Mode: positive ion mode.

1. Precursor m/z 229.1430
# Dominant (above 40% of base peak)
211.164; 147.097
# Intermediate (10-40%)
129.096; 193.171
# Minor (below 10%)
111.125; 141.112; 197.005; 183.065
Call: Ion formula probably C12H21O4+. A better scan would help confirm this. Some main peaks are unassigned, so the spectrum may be mixed. tR 20.0 min.

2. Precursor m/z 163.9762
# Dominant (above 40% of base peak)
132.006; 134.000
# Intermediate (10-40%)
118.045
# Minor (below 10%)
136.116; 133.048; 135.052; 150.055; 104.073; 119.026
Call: Likely inorganic or metal-containing ion. A better scan would help confirm this. (p = 0.55). tR 20.0 min.

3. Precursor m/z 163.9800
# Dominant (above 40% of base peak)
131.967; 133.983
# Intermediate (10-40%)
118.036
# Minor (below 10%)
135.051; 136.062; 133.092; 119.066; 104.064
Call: Likely inorganic or metal-containing ion. A better scan would help confirm this. (p = 0.78). tR 20.0 min.

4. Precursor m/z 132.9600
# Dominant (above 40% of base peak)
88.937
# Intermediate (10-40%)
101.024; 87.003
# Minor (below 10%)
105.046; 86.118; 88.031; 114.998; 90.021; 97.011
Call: Likely inorganic or metal-containing ion. A better scan would help confirm this. (p = 0.78). tR 20.0 min.

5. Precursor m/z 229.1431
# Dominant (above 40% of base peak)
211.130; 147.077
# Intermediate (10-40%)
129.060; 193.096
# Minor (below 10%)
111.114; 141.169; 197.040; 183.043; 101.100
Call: Likely formula C12H20O4 ([M+H]+, ion C12H21O4+). tR 20.0 min.

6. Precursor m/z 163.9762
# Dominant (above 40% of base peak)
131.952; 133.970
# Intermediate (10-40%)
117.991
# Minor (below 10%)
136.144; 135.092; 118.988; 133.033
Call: Likely inorganic or metal-containing ion. A better scan would help confirm this. (p = 0.70). tR 20.0 min.

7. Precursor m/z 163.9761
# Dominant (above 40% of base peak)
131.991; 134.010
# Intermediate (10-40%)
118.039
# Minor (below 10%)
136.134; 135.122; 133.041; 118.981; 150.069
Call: Likely inorganic or metal-containing ion. A better scan would help confirm this. (p = 0.67). tR 20.0 min.

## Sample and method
Sample origin: Homo sapiens
Acquired on: LTQ Orbitrap Velos (Thermo Scientific)
Run details: material: maternal plasma
Project: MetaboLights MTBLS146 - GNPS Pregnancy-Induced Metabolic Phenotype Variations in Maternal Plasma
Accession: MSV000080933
